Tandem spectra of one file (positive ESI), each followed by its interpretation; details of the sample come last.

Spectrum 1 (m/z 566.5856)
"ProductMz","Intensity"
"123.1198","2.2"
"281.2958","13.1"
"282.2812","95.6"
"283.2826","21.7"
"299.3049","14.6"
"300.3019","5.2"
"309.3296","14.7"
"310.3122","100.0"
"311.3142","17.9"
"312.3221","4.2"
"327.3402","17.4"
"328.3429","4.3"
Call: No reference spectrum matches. Ranked ion formulas (unconfirmed): C37H76NO2+ (score 0.29, explains 36%). Retention 15.0 min.

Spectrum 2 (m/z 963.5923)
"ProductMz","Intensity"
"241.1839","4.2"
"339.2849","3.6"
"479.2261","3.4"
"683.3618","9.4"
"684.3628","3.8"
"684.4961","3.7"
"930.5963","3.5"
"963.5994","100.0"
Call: Best ion formula, uncertain: C53H88O13P+. This scan alone may not settle the call. Retention 14.9 min.

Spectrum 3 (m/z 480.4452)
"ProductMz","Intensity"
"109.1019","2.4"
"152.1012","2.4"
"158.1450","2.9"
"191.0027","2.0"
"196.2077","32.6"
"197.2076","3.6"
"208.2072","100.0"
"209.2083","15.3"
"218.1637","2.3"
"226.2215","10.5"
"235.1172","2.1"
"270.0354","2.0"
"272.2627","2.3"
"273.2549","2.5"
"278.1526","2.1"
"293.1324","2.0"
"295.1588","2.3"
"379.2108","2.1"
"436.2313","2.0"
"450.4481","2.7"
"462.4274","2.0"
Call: C30H58NO3+; most likely C30H57NO3 as [M+H]+. No structure assigned. This scan alone may not settle the call. Estimated probability 0.73. Retention 14.0 min.

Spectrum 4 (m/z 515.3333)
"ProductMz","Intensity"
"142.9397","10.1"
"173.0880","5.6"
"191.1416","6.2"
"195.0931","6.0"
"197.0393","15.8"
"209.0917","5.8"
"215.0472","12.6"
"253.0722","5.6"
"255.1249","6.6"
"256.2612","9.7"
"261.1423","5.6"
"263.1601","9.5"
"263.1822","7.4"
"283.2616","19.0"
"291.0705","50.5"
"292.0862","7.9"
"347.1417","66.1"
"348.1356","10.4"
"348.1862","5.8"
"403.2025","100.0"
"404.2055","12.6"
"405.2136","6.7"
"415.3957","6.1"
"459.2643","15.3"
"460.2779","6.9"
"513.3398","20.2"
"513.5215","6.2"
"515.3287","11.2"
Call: Main product ions: 459.2643 C27H40O4P+, 403.2025 C23H32O4P+, 347.1417 C19H24O4P+, 215.0472 C9H12O4P+. C31H48O4P+; most likely C31H47O4P as [M+H]+. No structure assigned. Estimated probability 0.84. Retention 13.3 min.
Chance of each structure for C31H47O4P [M+H]+: CC(=O)CP(=O)(Oc1ccc(C(C)(C)C)cc1C(C)(C)C)Oc1ccc(C(C)(C)C)cc1C(C)(C)C (in silico), p=6%; CC(C)(C)c1cc2c(c(C(C)(C)C)c1)OP(=O)(O)Oc1c(cc(C(C)(C)C)cc1C(C)(C)C)CCC2, p=6%; none of these, p=88%

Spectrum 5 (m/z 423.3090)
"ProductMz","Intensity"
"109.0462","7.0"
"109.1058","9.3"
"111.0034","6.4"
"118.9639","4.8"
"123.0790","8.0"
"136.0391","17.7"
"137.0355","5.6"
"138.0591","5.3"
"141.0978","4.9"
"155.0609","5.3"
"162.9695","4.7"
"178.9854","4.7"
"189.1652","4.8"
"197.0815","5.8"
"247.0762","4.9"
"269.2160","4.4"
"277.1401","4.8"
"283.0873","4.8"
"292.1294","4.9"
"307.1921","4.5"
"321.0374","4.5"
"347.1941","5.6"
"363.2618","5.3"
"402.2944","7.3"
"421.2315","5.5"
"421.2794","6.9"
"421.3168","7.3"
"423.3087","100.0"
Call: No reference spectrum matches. No confident formula. Retention 12.8 min.

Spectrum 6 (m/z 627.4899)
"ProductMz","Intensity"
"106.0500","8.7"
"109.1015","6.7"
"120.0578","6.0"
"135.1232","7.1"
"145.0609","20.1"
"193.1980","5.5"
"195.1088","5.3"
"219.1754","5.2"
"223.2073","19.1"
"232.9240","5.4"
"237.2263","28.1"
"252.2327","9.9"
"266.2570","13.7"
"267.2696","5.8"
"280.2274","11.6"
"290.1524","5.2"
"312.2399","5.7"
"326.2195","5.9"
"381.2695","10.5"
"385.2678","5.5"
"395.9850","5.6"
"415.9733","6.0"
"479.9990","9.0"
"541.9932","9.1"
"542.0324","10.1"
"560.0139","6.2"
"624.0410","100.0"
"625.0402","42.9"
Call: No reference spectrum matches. No confident formula. Low-mass fragments fit 109.1015 C8H13+, 106.0500 C3H8NO3+. Retention 15.2 min.

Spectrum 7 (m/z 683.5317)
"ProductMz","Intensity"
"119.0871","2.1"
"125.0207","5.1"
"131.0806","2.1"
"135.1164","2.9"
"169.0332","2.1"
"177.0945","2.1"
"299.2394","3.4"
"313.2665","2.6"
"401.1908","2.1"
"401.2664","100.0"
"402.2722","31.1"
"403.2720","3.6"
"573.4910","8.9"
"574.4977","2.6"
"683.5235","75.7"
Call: Best ion formula, uncertain: C43H71O6+. This scan alone may not settle the call. Estimated probability 0.57. Retention 15.0 min.

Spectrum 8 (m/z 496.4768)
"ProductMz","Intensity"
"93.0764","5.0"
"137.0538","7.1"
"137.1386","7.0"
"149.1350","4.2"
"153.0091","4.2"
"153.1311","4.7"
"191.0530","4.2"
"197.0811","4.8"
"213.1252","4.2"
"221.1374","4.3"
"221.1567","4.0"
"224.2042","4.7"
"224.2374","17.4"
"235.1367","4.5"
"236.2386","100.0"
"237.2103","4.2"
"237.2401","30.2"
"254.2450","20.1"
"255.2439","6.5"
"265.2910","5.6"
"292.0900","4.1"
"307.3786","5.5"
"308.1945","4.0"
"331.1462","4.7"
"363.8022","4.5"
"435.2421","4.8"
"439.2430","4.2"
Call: A weak lead: Cer 31:1;O2, C31H61NO3, [M+H]+. This scan alone may not settle the call. Estimated probability 0.64. Retention 15.2 min.

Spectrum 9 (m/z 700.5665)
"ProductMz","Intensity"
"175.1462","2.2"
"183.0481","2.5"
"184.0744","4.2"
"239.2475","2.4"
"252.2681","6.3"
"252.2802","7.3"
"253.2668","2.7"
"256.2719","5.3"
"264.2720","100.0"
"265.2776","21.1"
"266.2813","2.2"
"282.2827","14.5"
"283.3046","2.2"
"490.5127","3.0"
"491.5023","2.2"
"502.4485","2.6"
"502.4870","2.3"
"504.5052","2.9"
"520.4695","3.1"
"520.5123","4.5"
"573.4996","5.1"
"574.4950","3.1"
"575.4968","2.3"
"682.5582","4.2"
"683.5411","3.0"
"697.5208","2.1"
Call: Peaks explained: 682.5582 C40H77NO5P+, 573.4996 C34H70O4P+, 252.2681 C17H34N+. Best ion formula, uncertain: C40H79NO6P+. Some main peaks are unassigned, so the spectrum may be mixed. Retention 15.2 min.

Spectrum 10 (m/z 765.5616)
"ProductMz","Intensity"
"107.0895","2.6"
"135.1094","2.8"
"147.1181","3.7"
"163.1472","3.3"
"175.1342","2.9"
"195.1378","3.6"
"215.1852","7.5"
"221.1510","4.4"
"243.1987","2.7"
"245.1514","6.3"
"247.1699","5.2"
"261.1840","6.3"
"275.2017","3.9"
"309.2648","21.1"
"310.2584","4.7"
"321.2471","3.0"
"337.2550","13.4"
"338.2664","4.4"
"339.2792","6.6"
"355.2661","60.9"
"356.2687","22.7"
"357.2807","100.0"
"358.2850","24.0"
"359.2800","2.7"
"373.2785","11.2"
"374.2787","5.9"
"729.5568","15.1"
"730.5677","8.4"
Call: Best ion formula, uncertain: C48H77O7+. Estimated probability 0.51. Retention 12.3 min.
Chance of each structure for C48H76O7 [M+H]+: CC(CCC(=O)OC1CCC2(C)C(CCC3C2CC(O)C2(C)C(C(C)CCC(=O)O)CCC32)C1)C1CCC2C3CCC4CC(O)CCC4(C)C3CC(=O)C12C, p=14%; none of these, p=86%

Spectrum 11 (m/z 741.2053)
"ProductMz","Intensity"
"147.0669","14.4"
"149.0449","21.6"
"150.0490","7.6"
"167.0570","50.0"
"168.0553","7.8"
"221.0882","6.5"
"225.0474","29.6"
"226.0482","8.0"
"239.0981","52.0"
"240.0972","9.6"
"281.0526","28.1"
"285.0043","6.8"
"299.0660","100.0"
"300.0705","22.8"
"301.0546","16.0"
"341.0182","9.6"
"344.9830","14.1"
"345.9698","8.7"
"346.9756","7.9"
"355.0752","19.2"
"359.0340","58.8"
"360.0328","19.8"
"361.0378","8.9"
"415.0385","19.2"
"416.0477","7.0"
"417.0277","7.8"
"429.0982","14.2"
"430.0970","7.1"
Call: Likely siloxane background ion. Estimated probability 0.95. Retention 15.4 min.

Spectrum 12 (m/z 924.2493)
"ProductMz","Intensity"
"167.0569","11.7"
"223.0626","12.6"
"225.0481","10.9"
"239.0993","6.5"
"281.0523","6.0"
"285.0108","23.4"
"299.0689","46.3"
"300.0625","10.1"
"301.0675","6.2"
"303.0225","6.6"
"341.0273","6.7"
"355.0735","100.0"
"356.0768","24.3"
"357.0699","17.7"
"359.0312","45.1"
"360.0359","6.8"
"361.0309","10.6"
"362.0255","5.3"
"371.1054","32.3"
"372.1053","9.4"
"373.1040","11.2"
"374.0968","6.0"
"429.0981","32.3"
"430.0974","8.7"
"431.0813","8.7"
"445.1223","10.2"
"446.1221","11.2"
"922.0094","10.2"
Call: Likely siloxane background ion. Estimated probability 0.95. Retention 17.0 min.

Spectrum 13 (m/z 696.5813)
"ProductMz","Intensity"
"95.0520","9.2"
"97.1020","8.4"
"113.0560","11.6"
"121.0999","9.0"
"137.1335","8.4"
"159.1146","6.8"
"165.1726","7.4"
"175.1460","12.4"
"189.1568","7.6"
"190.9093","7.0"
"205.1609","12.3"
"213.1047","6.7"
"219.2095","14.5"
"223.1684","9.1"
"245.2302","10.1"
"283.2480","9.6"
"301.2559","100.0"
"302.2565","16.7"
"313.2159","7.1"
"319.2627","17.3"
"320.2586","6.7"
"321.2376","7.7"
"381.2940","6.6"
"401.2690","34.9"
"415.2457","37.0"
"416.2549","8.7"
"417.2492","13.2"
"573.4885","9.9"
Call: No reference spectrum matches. No confident formula. Low-mass fragments fit 137.1335 C10H17+, 97.1020 C7H13+. Retention 15.7 min.

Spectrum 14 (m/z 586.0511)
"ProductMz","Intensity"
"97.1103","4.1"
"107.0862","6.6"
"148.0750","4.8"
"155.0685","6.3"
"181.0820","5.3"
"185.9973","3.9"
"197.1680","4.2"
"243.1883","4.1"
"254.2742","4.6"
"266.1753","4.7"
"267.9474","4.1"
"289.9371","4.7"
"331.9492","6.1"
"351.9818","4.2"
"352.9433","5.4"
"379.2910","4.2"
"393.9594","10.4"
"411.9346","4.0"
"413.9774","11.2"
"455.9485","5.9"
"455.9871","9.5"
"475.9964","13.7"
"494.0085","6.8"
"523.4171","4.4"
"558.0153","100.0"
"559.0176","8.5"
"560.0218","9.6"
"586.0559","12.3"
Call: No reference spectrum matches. No confident formula. Precursor loses C2H4 to 558.0153. Low-mass fragments fit 107.0862 C8H11+. Retention 15.9 min.

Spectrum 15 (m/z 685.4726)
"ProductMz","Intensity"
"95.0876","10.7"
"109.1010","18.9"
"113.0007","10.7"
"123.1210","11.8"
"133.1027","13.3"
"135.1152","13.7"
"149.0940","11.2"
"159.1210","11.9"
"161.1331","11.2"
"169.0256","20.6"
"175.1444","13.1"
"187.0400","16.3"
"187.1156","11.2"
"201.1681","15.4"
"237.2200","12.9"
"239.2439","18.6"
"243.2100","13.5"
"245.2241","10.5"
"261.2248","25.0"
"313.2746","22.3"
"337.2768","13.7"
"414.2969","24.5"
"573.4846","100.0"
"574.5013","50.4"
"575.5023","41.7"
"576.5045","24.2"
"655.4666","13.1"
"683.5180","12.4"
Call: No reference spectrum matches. No confident formula. Low-mass fragments fit 161.1331 C12H17+, 109.1010 C8H13+. Retention 15.5 min.

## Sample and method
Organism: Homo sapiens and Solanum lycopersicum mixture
MS platform: maXis
Serum percent: 25
Material: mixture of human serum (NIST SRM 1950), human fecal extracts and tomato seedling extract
Extract: 70/30 methanol/water, SPE Oasis HLB
Data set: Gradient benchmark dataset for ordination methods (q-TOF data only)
